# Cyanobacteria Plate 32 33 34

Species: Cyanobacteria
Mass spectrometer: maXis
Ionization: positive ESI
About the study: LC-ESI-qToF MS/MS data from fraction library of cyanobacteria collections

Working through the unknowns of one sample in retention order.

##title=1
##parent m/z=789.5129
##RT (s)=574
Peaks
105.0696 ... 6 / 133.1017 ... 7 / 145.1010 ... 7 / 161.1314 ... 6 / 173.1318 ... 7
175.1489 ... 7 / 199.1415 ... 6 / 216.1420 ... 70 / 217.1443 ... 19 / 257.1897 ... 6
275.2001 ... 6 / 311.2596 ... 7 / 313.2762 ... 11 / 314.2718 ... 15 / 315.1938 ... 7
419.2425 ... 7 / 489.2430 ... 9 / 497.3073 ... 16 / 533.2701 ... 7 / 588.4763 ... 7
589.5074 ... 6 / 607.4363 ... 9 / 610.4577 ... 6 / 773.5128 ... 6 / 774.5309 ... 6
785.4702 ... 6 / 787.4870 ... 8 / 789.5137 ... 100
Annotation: Small ions: 173.1318 C13H17+, 145.1010 C11H13+, 133.1017 C10H13+, 105.0696 C8H9+. Formula: undetermined. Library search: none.

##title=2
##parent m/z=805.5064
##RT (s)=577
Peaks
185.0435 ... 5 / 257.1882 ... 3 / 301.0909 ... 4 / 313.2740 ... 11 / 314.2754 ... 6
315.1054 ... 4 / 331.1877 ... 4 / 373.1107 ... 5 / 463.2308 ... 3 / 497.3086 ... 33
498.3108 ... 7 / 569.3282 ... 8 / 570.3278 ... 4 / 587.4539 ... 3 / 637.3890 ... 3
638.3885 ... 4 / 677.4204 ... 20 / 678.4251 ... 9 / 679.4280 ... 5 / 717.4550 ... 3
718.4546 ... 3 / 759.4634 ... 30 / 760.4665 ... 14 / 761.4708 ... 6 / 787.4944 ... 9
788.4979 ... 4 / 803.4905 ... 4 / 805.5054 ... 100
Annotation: Ion C43H74NaO12+, likely [M+Na]+ of C43H74O12; structure open.
Peak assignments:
- 185.0435 C8H9O5+
- 313.2740 C19H37O3+
- 331.1877 C18H28NaO4+
- 587.4539 C33H63O8+
- 637.3890 C33H58NaO10+ (C10H16O2 lost)
- 677.4204 C36H62NaO10+ (C7H12O2 lost)
- 759.4634 C41H68NaO11+ (C2H6O lost)
- 787.4944 C43H72NaO11+ (H2O lost)
- 805.5054 precursor

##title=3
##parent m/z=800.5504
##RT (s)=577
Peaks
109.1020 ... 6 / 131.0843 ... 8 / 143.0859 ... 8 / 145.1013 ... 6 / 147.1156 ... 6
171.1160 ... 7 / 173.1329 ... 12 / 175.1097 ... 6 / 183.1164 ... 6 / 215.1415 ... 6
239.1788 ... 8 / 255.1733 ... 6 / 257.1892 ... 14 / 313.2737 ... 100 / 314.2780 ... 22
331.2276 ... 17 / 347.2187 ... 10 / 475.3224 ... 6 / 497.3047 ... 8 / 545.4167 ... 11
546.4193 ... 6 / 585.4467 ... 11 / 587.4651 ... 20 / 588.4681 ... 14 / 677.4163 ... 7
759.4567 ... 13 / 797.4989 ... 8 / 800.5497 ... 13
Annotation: Ion C43H78NO12+, likely [M+NH4]+ of C43H74O12; structure open. Another ion of the same compound would help confirm this.
Peak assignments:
- 109.1020 C8H13+
- 143.0859 C11H11+
- 145.1013 C11H13+
- 171.1160 C13H15+
- 173.1329 C13H17+
- 183.1164 C14H15+
- 215.1415 C15H19O+
- 239.1788 C18H23+
- 255.1733 C18H23O+
- 257.1892 C18H25O+
- 313.2737 C19H37O3+
- 331.2276 C21H31O3+
- 545.4167 C34H57O5+
- 587.4651 C37H63O5+
- 800.5497 precursor

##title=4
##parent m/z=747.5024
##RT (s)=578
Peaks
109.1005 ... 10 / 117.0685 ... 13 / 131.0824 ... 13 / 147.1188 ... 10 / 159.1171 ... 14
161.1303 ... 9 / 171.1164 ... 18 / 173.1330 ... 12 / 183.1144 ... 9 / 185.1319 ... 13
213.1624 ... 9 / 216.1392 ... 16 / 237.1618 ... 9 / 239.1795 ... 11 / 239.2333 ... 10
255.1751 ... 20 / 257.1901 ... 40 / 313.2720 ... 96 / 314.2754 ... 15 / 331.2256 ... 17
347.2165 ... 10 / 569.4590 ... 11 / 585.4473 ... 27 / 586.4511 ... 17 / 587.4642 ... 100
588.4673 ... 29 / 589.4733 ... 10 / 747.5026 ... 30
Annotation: Ion formula probably C43H71O10+. Another ion of the same compound would help confirm this.
Peak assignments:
- 109.1005 C8H13+
- 159.1171 C12H15+
- 171.1164 C13H15+
- 173.1330 C13H17+
- 185.1319 C14H17+
- 213.1624 C16H21+
- 239.1795 C18H23+
- 255.1751 C18H23O+
- 257.1901 C18H25O+
- 313.2720 C19H37O3+
- 331.2256 C21H31O3+
- 569.4590 C37H61O4+ (C6H10O6 lost)
- 585.4473 C37H61O5+ (C6H10O5 lost)
- 587.4642 C37H63O5+ (C6H8O5 lost)
- 747.5026 precursor

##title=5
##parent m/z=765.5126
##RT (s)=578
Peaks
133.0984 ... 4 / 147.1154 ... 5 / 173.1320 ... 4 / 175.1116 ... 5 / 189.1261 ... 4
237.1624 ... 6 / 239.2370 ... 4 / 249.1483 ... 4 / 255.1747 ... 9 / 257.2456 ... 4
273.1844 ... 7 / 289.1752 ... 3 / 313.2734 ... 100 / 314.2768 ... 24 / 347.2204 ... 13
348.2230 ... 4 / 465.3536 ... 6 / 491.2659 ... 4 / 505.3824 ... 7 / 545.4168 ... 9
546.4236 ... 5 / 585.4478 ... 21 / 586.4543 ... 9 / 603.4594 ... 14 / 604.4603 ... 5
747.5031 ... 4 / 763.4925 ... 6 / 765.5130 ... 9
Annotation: Ion formula probably C43H73O11+.
Peak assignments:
- 175.1116 C12H15O+
- 237.1624 C18H21+
- 255.1747 C18H23O+
- 273.1844 C18H25O2+
- 313.2734 C19H37O3+
- 347.2204 C21H31O4+
- 491.2659 C27H39O8+
- 545.4168 C34H57O5+
- 585.4478 C37H61O5+ (C6H12O6 lost)
- 603.4594 C37H63O6+ (C6H10O5 lost)
- 747.5031 C43H71O10+ (H2O lost)
- 765.5130 precursor

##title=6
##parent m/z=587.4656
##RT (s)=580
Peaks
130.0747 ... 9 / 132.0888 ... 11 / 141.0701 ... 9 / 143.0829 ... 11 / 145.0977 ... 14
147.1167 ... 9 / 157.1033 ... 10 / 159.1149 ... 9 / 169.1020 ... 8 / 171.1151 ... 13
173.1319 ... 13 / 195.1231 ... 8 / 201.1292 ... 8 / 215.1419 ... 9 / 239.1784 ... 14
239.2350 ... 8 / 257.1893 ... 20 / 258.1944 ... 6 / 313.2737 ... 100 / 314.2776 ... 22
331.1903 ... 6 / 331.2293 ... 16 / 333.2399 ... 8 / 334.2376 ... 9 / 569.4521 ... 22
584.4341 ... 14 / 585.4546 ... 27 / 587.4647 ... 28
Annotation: Ion formula probably C37H63O5+.

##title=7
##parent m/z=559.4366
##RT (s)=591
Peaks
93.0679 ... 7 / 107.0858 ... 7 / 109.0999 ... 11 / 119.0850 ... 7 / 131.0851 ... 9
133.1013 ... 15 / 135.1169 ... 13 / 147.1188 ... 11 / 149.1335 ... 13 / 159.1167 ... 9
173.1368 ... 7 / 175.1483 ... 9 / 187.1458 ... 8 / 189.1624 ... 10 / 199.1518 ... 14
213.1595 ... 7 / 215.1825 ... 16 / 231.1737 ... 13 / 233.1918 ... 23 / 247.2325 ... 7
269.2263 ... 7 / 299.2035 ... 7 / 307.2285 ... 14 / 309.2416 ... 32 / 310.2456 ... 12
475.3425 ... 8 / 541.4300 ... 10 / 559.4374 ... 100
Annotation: Ion formula probably C35H59O5+.

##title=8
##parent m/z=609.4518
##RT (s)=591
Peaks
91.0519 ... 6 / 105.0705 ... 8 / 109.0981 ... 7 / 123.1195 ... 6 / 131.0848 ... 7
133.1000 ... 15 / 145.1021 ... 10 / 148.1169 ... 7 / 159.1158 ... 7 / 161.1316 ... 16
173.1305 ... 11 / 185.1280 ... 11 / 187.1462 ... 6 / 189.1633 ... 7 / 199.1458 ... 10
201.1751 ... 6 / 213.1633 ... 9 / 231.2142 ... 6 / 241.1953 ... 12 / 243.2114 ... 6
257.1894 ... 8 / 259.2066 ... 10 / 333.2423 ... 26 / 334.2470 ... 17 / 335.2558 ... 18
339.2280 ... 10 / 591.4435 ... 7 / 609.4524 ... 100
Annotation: Ion formula probably C39H61O5+.
Peak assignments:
- 105.0705 C8H9+
- 131.0848 C10H11+
- 133.1000 C10H13+
- 145.1021 C11H13+
- 159.1158 C12H15+
- 161.1316 C12H17+
- 189.1633 C14H21+
- 213.1633 C16H21+
- 241.1953 C18H25+
- 243.2114 C18H27+
- 257.1894 C18H25O+
- 259.2066 C18H27O+
- 333.2423 C21H33O3+
- 335.2558 C21H35O3+
- 591.4435 C39H59O4+ (H2O lost)
- 609.4524 precursor

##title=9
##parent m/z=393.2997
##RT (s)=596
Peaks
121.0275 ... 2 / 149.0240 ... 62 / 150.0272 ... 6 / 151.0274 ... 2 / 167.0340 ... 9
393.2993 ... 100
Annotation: Ion C22H42NaO4+, likely [M+Na]+ of C22H42O4; structure open.

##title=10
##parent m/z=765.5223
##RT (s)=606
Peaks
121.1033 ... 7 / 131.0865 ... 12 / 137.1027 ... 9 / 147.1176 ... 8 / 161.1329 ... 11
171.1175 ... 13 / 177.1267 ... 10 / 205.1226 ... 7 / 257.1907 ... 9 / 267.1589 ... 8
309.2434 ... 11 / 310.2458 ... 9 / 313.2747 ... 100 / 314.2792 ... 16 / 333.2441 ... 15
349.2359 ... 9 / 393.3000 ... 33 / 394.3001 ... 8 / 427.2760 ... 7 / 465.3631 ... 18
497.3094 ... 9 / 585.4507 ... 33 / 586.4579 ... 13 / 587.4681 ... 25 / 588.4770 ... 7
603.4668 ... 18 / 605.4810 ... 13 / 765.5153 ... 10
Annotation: Losses from the precursor: C6H10O5 to 603.4668. Small ions: 171.1175 C13H15+, 161.1329 C12H17+, 147.1176 C11H15+, 131.0865 C10H11+. Formula: undetermined. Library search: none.

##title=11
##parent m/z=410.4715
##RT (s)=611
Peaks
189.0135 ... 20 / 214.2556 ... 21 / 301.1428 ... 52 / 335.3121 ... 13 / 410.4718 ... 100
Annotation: Ion formula probably C28H60N+.

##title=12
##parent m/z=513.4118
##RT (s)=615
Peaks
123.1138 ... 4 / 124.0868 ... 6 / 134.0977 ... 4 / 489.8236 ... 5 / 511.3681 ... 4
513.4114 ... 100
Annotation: Composition C28H58NaO6+; not identified further. Another ion of the same compound would help confirm this.

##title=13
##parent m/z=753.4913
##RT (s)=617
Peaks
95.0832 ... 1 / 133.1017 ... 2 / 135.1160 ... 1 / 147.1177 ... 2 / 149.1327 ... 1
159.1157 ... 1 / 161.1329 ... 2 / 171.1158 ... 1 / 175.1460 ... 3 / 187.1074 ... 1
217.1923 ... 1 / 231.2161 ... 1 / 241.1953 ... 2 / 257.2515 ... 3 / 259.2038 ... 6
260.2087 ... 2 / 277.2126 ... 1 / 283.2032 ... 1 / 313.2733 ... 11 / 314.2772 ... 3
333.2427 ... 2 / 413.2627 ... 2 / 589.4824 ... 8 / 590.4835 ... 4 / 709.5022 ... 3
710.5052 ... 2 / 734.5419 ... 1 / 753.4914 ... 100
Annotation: Tentatively the lipid PI O-29:1 (C38H73O12P, [M+H]+). This scan alone may not settle the call.
Peak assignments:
- 133.1017 C10H13+
- 135.1160 C10H15+
- 147.1177 C11H15+
- 149.1327 C11H17+
- 159.1157 C12H15+
- 161.1329 C12H17+
- 171.1158 C13H15+
- 241.1953 C18H25+
- 259.2038 C18H27O+
- 283.2032 C13H32O4P+
- 313.2733 C19H37O3+
- 333.2427 C21H33O3+
- 589.4824 C37H65O5+ (CH9O7P lost)
- 590.4835 C37H67O3P+•
- 709.5022 C37H74O10P+ (CO2 lost)
- 753.4914 precursor

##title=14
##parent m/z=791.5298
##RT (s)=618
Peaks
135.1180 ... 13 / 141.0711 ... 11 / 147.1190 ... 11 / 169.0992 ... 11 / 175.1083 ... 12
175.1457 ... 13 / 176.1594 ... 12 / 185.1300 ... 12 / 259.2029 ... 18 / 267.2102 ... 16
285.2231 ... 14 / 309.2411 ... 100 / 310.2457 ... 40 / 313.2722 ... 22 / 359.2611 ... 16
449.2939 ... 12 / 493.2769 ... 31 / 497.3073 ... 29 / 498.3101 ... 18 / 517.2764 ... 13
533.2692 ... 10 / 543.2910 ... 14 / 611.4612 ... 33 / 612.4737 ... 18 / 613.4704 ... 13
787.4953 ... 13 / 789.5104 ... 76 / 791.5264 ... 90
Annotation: Ion formula probably C45H75O11+.

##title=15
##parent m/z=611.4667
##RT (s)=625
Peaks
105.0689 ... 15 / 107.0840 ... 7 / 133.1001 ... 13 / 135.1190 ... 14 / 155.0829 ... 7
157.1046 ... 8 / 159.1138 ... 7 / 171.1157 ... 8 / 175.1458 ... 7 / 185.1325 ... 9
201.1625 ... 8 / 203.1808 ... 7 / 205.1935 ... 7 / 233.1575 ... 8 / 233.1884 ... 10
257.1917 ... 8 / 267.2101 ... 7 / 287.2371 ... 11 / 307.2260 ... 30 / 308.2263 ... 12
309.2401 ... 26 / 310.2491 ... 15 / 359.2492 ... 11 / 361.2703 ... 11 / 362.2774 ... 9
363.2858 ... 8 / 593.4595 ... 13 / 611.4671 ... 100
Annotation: Ion formula probably C39H63O5+.
Peak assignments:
- 105.0689 C8H9+
- 133.1001 C10H13+
- 171.1157 C13H15+
- 185.1325 C14H17+
- 201.1625 C15H21+
- 233.1884 C16H25O+
- 267.2101 C20H27+
- 287.2371 C20H31O+
- 307.2260 C19H31O3+
- 309.2401 C19H33O3+
- 593.4595 C39H61O4+ (H2O lost)
- 611.4671 precursor

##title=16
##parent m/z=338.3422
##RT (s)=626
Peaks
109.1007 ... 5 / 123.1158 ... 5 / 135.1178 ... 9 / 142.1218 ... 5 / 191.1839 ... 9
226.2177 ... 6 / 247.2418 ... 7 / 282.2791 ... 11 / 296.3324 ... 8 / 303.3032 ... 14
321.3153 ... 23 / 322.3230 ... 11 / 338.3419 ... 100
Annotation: Tentatively the lipid FA 22:1 amide (C22H43NO, [M+H]+).
Peak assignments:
- 109.1007 C8H13+
- 123.1158 C9H15+
- 135.1178 C10H15+
- 142.1218 C8H16NO+ (C14H28 lost)
- 226.2177 C14H28NO+ (C8H16 lost)
- 282.2791 C18H36NO+ (C4H8 lost)
- 296.3324 C20H42N+ (C2H2O lost)
- 303.3032 C22H39+ (H2O + NH3 lost)
- 321.3153 C22H41O+ (NH3 lost)
- 338.3419 precursor

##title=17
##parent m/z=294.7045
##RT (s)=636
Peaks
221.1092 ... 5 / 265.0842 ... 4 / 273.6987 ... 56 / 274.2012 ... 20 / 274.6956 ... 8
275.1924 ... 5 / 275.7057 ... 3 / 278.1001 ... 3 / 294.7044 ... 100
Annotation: Likely inorganic or metal-containing ion. This scan alone may not settle the call.

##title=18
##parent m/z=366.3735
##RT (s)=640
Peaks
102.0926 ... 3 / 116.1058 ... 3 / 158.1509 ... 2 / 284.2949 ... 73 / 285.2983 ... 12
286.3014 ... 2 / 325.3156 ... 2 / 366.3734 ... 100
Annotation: Ion formula probably C24H48NO+. This scan alone may not settle the call.
Peak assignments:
- 284.2949 C18H38NO+ (C6H10 lost)
- 366.3734 precursor

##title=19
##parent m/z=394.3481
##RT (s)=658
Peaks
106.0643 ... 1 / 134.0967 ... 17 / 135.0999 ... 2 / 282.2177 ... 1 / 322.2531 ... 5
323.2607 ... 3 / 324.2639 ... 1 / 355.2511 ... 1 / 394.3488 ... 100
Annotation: [M+H]+ of C28H43N, probably DODPA, CC(C)(C)CC(C)(C)c1ccc(Nc2ccc(C(C)(C)CC(C)(C)C)cc2)cc1. Class: Benzene and substituted derivatives.
Peak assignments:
- 134.0967 C9H12N+
- 322.2531 C23H32N+ (C5H12 lost)
- 323.2607 C23H33N+•
- 394.3488 precursor
Ranked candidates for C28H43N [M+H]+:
- DODPA, CC(C)(C)CC(C)(C)c1ccc(Nc2ccc(C(C)(C)CC(C)(C)C)cc2)cc1 71%
- CCCCCC(C)(C)c1ccc(Nc2ccc(C(C)(C)CCCCC)cc2)cc1 12%
- CCC(C)(C)C(C)(C)c1ccc(Nc2ccc(C(C)(C)C(C)(C)CC)cc2)cc1 4%
- other 13%
